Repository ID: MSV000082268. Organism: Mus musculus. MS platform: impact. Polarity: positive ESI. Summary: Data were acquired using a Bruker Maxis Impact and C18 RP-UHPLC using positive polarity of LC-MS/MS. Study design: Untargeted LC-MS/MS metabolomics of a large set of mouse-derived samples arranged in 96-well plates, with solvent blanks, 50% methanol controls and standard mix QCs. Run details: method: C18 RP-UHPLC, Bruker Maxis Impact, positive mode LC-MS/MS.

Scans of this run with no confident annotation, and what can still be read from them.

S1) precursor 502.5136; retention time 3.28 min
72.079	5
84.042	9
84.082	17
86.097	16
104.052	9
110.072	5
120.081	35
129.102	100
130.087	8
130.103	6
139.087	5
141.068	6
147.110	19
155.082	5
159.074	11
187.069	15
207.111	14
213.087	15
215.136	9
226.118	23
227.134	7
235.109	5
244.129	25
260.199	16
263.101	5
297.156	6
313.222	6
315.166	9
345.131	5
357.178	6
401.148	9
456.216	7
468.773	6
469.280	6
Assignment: Low-mass fragments fit 141.068 C11H9+, 129.102 C6H13N2O+, 120.081 C8H10N+, 86.097 C5H12N+. Formula: undetermined. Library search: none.

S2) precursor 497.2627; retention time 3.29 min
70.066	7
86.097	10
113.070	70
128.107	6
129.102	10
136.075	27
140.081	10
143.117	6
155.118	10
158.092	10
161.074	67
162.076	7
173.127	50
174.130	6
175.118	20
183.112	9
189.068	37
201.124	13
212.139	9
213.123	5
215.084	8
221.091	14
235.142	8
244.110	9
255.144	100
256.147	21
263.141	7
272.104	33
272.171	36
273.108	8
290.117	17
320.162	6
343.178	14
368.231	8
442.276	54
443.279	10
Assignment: Low-mass fragments fit 158.092 C6H12N3O2+, 155.118 C8H15N2O+, 140.081 C6H10N3O+, 129.102 C6H13N2O+, 128.107 C7H14NO+, 113.070 C5H9N2O+. Formula: undetermined. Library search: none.

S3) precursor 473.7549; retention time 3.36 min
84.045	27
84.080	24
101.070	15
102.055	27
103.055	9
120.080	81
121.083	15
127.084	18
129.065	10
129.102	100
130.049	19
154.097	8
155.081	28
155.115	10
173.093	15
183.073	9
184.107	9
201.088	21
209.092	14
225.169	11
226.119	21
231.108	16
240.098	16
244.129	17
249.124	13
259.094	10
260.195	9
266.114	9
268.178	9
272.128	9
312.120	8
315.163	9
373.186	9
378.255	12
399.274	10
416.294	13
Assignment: Low-mass fragments fit 154.097 C7H12N3O+, 130.049 C5H8NO3+, 129.065 C5H9N2O2+, 120.080 C8H10N+, 102.055 C4H8NO2+, 101.070 C4H9N2O+, 84.080 C5H10N+, 84.045 C4H6NO+. Formula: undetermined. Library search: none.

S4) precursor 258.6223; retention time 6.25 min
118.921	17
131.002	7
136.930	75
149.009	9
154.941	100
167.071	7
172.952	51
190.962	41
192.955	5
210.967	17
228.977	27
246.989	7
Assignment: Reads as inorganic or metal-containing ion.

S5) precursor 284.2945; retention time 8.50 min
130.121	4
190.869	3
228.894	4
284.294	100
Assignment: The ion is C18H38NO+.
